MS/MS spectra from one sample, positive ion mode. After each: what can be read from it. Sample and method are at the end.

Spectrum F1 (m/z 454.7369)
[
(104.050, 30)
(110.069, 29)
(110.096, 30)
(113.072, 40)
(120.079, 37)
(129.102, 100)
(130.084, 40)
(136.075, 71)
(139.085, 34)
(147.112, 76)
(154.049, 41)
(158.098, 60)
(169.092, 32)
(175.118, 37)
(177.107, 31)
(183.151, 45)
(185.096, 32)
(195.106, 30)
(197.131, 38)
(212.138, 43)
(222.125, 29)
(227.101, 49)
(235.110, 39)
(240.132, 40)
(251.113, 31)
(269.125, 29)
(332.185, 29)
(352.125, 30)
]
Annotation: Fragments with one fitting formula: 113.072 C5H9N2O+. No confident formula. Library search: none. Elutes at 181 s.

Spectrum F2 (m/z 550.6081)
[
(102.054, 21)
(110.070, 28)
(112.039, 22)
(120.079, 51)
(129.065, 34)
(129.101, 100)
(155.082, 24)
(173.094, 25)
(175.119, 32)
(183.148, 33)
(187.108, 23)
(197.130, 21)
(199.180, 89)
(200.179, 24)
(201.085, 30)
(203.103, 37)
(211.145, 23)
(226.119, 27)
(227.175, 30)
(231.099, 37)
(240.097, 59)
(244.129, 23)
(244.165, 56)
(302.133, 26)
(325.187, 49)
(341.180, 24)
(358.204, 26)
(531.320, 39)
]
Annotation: Fragments with one fitting formula: 102.054 C4H8NO2+. No confident formula. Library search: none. Elutes at 220 s.

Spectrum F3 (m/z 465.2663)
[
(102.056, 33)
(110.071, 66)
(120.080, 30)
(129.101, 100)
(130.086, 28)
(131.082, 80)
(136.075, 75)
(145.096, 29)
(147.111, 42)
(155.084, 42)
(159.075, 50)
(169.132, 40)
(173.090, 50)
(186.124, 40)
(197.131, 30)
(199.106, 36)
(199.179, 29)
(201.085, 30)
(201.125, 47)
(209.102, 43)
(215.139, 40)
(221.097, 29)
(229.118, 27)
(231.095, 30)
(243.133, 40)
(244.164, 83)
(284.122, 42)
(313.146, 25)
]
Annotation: Fragments with one fitting formula: 147.111 C6H15N2O2+, 102.056 C4H8NO2+. No confident formula. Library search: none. Elutes at 189 s.

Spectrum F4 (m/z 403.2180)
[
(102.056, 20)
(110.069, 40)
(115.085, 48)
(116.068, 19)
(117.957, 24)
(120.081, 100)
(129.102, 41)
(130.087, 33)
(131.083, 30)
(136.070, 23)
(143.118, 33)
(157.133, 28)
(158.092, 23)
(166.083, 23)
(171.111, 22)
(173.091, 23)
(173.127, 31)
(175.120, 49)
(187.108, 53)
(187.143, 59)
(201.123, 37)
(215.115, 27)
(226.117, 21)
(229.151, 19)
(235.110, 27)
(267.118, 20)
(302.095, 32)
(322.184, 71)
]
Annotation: Fragments with one fitting formula: 130.087 C6H12NO2+, 115.085 C5H11N2O+, 102.056 C4H8NO2+. No confident formula. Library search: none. Elutes at 187 s.

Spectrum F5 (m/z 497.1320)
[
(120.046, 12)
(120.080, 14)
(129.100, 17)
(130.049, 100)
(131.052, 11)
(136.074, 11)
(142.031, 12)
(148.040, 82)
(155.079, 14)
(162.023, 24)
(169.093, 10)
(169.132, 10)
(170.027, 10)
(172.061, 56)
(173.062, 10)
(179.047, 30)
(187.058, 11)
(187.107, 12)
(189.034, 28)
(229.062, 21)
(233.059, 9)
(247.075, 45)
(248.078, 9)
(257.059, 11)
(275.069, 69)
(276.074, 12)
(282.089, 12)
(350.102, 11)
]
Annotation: C20H25N4O9S+; most likely C20H24N4O9S as [M+H]+. No structure assigned. Likely class: Carboxylic acids and derivatives. Elutes at 203 s.
Peak assignments: 130.049 = C5H8NO3+; 142.031 = C6H8NOS+; 148.040 = C8H6NO2+; 155.079 = C7H11N2O2+; 169.132 = C9H17N2O+; 170.027 = C7H8NO2S+; 172.061 = C7H10NO4+; 187.107 = C8H15N2O3+
Structure candidates for C20H24N4O9S [M+H]+, most likely first: CC(=O)NC(CCC(=O)NC(CSC(=O)c1ccccc1NC=O)C(=O)NCC(=O)O)C(=O)O (in silico), p=0.10; not listed, p=0.90

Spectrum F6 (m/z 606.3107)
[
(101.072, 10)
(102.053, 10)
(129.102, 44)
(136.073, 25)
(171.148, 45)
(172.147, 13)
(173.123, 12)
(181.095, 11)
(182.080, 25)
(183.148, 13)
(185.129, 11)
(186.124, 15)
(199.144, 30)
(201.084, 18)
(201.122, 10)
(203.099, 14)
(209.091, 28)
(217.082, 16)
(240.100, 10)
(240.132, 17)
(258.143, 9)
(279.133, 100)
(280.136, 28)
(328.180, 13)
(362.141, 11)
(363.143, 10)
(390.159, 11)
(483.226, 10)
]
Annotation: C29H44N5O9+; most likely C29H43N5O9 as [M+H]+. No structure assigned. A better scan would help confirm this. Elutes at 184 s.
Peak assignments: 101.072 = C4H9N2O+; 171.148 = C9H19N2O+; 182.080 = C9H12NO3+; 183.148 = C10H19N2O+; 185.129 = C9H17N2O2+; 186.124 = C8H16N3O2+; 199.144 = C10H19N2O2+; 201.122 = C9H17N2O3+; 209.091 = C10H13N2O3+; 217.082 = C8H13N2O5+; 240.100 = C15H14NO2+; 258.143 = C11H20N3O4+; 279.133 = C14H19N2O4+; 390.159 = C14H24N5O8+; 483.226 = C23H35N2O9+
Structure candidates for C29H43N5O9 [M+H]+, most likely first: CC(C)C(N)C(=O)NC(C(=O)NC(CCC(=O)O)C(=O)N1CCCC1C(=O)NC(Cc1ccc(O)cc1)C(=O)O)C(C)C (in silico), p=0.12; CC(C)CC(NC(=O)C(C)(C)N)C(=O)NC(CCC(=O)O)C(=O)N1CCCC1C(=O)NC(Cc1ccc(O)cc1)C(=O)O (in silico), p=0.03; not listed, p=0.85

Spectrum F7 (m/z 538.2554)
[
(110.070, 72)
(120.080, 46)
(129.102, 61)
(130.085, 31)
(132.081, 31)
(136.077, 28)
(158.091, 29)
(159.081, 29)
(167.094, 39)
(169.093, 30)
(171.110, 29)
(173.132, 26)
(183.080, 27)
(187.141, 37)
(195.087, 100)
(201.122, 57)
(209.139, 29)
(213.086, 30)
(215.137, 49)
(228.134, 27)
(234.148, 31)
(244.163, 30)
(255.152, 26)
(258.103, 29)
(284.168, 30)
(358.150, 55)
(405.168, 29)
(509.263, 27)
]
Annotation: Tentative composition C24H36N5O9+. This spectrum alone may not be enough to confirm it. Elutes at 208 s.
Peak assignments: 110.070 = C5H8N3+; 130.085 = C6H12NO2+; 132.081 = C9H10N+; 136.077 = C8H10NO+; 158.091 = C6H12N3O2+; 159.081 = C11H11O+; 173.132 = C13H17+; 183.080 = C13H11O+; 201.122 = C9H17N2O3+; 213.086 = C9H13N2O4+; 215.137 = C10H19N2O3+; 228.134 = C10H18N3O3+; 234.148 = C14H20NO2+; 244.163 = C11H22N3O3+; 255.152 = C9H23N2O6+

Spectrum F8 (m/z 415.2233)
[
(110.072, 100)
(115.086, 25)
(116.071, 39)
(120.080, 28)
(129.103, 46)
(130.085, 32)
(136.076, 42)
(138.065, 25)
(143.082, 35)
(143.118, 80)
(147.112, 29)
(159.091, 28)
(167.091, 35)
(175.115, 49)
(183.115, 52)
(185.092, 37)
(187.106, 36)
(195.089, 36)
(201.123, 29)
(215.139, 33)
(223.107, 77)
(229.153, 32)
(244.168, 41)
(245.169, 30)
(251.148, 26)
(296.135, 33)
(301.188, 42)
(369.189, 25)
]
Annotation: Fragments with one fitting formula: 116.071 C5H10NO2+, 115.086 C5H11N2O+. Ranked ion formulas (unconfirmed): C20H35N2O5S+ (100% of fragment height). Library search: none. Elutes at 186 s.

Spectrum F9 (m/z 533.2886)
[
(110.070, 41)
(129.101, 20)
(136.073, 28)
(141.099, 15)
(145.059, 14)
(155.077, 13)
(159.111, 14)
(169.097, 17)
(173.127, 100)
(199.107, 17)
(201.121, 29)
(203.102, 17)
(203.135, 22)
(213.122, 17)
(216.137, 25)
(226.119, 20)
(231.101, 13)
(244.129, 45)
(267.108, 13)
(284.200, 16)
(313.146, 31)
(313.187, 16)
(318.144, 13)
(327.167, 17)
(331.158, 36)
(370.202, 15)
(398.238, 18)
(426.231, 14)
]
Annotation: C22H41N6O9+; most likely C22H40N6O9 as [M+H]+. No structure assigned. A better scan would help confirm this. Elutes at 179 s.
Peak assignments: 110.070 = C5H8N3+; 159.111 = C7H15N2O2+; 169.097 = C8H13N2O2+; 173.127 = C8H17N2O2+; 199.107 = C9H15N2O3+; 213.122 = C10H17N2O3+; 216.137 = C14H18NO+; 226.119 = C10H16N3O3+; 231.101 = C14H15O3+; 244.129 = C10H18N3O4+; 284.200 = C19H26NO+; 370.202 = C15H32NO9+; 426.231 = C19H32N5O6+

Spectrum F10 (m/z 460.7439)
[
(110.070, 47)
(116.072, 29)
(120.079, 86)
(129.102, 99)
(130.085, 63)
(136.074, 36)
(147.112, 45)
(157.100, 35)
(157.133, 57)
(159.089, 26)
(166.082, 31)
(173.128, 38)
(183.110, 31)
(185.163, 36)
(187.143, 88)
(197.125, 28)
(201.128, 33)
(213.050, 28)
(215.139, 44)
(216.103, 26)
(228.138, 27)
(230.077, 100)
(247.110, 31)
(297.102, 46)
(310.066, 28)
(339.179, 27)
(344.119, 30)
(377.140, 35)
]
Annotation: Fragments with one fitting formula: 116.072 C5H10NO2+. No confident formula. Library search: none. Elutes at 200 s.

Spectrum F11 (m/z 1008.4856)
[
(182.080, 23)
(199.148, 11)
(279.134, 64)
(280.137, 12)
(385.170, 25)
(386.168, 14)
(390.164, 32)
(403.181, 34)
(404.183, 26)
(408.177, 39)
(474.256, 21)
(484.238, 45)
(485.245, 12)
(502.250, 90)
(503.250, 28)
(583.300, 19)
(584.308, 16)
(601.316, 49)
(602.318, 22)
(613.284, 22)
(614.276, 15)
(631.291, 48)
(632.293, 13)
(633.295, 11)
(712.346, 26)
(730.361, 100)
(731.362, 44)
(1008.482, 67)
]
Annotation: Tentative composition C45H70N9O17+. Elutes at 222 s.
Peak assignments: 199.148 = C15H19+; 1008.482 = precursor

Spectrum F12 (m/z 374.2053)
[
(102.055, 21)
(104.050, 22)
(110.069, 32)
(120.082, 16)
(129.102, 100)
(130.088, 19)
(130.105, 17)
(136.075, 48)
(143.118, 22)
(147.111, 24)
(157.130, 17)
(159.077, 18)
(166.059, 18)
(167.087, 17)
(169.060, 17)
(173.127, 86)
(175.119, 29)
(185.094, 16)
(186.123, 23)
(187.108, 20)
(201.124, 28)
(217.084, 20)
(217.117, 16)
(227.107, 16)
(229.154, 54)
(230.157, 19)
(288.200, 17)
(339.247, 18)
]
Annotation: Fragments with one fitting formula: 102.055 C4H8NO2+. Ranked ion formulas (unconfirmed): C20H28N3O4+ (84% of fragment height). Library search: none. Elutes at 174 s.

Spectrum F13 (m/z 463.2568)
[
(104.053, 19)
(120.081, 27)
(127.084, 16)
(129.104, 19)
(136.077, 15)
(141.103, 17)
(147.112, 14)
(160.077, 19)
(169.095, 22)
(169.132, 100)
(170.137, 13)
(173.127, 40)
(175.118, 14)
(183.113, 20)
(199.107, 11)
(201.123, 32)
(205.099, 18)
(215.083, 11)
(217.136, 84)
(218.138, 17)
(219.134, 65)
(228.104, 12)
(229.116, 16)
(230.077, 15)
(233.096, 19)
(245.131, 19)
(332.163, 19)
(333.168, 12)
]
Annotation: Tentative composition C20H39N4O6S+. Elutes at 206 s.
Peak assignments: 104.053 = C4H10NS+; 136.077 = C8H10NO+; 141.103 = C7H13N2O+; 147.112 = C6H15N2O2+; 160.077 = C7H14NOS+; 169.095 = C8H13N2O2+; 169.132 = C9H17N2O+; 173.127 = C8H17N2O2+; 175.118 = C6H15N4O2+; 183.113 = C9H15N2O2+; 199.107 = C9H15N2O3+; 201.123 = C9H17N2O3+; 217.136 = C10H21N2OS+; 219.134 = C9H19N2O4+; 229.116 = C10H17N2O4+; 332.163 = C14H26N3O4S+; 333.168 = C16H29O5S+
Structure candidates for C20H38N4O6S [M+H]+, most likely first: CCC(C)C(N)C(=O)NC(CCSC)C(=O)NC(C(=O)NC(C(=O)O)C(C)C)C(C)O (in silico), p=0.08; CSCCC(NC(=O)C(N)CC(C)C)C(=O)NC(C(=O)NC(C(=O)O)C(C)C)C(C)O (in silico), p=0.05; not listed, p=0.87

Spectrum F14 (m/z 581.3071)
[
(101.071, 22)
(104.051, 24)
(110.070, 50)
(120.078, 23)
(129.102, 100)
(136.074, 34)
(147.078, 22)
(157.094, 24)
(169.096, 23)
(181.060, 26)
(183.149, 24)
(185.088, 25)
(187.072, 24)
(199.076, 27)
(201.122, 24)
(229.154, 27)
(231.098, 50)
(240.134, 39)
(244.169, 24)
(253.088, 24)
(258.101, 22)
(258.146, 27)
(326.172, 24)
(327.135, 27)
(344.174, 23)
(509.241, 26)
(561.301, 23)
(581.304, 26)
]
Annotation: Losses from the precursor: HF to 561.301. Fragments with one fitting formula: 101.071 C4H9N2O+. No confident formula. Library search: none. Elutes at 211 s.

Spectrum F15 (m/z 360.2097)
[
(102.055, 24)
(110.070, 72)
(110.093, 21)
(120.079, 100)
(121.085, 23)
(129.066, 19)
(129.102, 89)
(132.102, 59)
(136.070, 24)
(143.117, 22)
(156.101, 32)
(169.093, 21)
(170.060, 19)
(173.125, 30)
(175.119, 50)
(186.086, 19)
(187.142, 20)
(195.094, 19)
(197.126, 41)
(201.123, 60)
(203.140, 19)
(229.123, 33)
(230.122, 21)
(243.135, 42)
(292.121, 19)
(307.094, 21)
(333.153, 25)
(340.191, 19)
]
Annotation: C16H30N3O6+; most likely C16H29N3O6 as [M+H]+. No structure assigned. A better scan would help confirm this. Elutes at 181 s.
Peak assignments: 102.055 = C4H8NO2+; 110.070 = C5H8N3+; 129.066 = C5H9N2O2+; 132.102 = C6H14NO2+; 136.070 = C3H10N3O3+; 143.117 = C7H15N2O+; 156.101 = C8H14NO2+; 170.060 = C11H8NO+; 186.086 = C7H12N3O3+; 187.142 = C9H19N2O2+; 197.126 = C10H17N2O2+; 201.123 = C9H17N2O3+; 203.140 = C9H19N2O3+; 229.123 = C15H17O2+; 243.135 = C11H19N2O4+
Structure candidates for C16H29N3O6 [M+H]+, most likely first: Val-Glu-Leu, CC(C)CC(NC(=O)C(CCC(=O)O)NC(=O)C(N)C(C)C)C(=O)O, p=0.05; Val-Glu-Ile, CCC(C)C(NC(=O)C(CCC(=O)O)NC(=O)C(N)C(C)C)C(=O)O, p=0.05; Glu-Val-Leu, CC(C)CC(NC(=O)C(NC(=O)C(N)CCC(=O)O)C(C)C)C(=O)O, p=0.04; Glu-Val-Ile, CCC(C)C(NC(=O)C(NC(=O)C(N)CCC(=O)O)C(C)C)C(=O)O, p=0.04; not listed, p=0.82

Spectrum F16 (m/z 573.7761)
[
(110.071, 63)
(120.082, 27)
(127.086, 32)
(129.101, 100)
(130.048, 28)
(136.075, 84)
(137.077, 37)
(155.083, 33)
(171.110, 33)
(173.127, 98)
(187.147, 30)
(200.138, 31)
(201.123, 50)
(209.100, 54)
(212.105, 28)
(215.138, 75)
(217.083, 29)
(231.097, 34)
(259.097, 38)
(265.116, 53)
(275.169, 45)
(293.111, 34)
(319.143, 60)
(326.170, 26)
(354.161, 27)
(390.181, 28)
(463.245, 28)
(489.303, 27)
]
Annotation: No confident formula. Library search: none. Elutes at 216 s.

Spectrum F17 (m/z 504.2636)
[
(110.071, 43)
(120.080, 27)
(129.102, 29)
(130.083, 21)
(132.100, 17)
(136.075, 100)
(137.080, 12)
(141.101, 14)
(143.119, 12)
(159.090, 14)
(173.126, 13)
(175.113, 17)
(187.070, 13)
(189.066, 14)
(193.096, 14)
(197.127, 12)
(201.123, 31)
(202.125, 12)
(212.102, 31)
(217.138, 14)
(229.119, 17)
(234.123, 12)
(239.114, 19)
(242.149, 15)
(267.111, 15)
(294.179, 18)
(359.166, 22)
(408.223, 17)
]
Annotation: Fragments with one fitting formula: 143.119 C7H15N2O+. No confident formula. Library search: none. Elutes at 228 s.

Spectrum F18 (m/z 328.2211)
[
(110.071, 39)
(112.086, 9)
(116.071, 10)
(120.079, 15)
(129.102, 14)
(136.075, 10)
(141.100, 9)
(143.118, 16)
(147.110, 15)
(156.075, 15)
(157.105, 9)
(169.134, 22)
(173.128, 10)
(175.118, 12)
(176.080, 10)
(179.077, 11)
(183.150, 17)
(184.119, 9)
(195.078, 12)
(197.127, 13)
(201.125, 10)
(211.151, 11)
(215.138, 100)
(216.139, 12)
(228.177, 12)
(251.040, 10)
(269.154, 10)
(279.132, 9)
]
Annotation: Tentative composition C16H30N3O4+. A better scan would help confirm this. Elutes at 176 s.
Peak assignments: 110.071 = C5H8N3+; 112.086 = C5H10N3+; 116.071 = C5H10NO2+; 136.075 = C8H10NO+; 141.100 = C7H13N2O+; 143.118 = C7H15N2O+; 156.075 = C6H10N3O2+; 169.134 = C9H17N2O+; 173.128 = C8H17N2O2+; 176.080 = C9H10N3O+; 183.150 = C10H19N2O+; 197.127 = C10H17N2O2+; 201.125 = C14H17O+; 215.138 = C10H19N2O3+
Structure candidates for C16H29N3O4 [M+H]+, most likely first: Ile-Pro-Val, CCC(C)C(N)C(=O)N1CCCC1C(=O)NC(C(=O)O)C(C)C, p=0.22; Leu-Pro-Val, CC(C)CC(N)C(=O)N1CCCC1C(=O)NC(C(=O)O)C(C)C, p=0.03; not listed, p=0.75

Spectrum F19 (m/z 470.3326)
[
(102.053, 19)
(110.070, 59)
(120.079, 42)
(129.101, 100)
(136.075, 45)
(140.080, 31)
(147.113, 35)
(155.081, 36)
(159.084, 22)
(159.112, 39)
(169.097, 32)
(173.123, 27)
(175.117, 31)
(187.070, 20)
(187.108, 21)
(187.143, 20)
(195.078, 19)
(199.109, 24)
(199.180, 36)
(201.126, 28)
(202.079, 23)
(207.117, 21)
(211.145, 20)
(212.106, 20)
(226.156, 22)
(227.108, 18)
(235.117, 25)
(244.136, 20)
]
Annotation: Fragments with one fitting formula: 102.053 C4H8NO2+. No confident formula. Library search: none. Elutes at 196 s.

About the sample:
Source: Mus musculus
Mass spectrometer: maXis
Preparation in this study: Aqueous and organic extraction fractions; LC-MS on a Bruker maXis QTOF.
Extract: aqueous
Project: Mouse dataset
